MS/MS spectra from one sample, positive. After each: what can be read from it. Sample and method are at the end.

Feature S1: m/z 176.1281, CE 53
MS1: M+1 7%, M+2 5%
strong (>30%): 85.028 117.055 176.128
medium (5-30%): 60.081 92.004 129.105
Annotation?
Likely formula C8H17NO3 ([M+H]+, ion C8H18NO3+). tR 374 s.
Peak assignments: 60.081 = C3H10N+ | 85.028 = C4H5O2+ (loss of C4H13NO) | 117.055 = C5H9O3+ (loss of C3H9N) | 176.128 = C8H18NO3+ (precursor)

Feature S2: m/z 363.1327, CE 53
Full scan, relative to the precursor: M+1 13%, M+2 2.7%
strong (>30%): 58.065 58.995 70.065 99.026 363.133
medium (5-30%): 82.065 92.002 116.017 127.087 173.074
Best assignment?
By mass alone: 127.087 C6H11N2O+, 82.065 C5H8N+, 70.065 C4H8N+, 58.065 C3H8N+. Often a marker: 70.065 (proline immonium); isomers are possible. Formula candidates: C13H23N4O6S+ (score 0.13, explains 92%). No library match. tR 384 s.

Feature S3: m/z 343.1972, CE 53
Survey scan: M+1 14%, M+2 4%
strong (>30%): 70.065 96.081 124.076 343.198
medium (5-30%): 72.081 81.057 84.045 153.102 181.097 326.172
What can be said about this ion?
Best ion formula, uncertain: C15H27N4O5+. This spectrum alone may not be enough to confirm it. tR 368 s.
Peak assignments: 70.065 = C4H8N+ | 72.081 = C4H10N+ | 84.045 = C4H6NO+ | 96.081 = C6H10N+ | 124.076 = C7H10NO+ | 153.102 = C8H13N2O+ | 181.097 = C9H13N2O2+ | 326.172 = C15H24N3O5+ (loss of NH3) | 343.198 = C15H27N4O5+ (precursor)

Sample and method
Organism or sample type: Mus musculus
Instrument: Thermo Q Exactive Orbitrap
Dose: 3 µg per mouse
Treatment: intracerebroventricular leptin
Time: 4 h after injection
Material: duodenum intestinal content
Run details: chromatography: HILIC; Merck SeQuant ZIC-HILIC (150 x 2.1 mm, 5 µm); treatment group: Leptin
Project: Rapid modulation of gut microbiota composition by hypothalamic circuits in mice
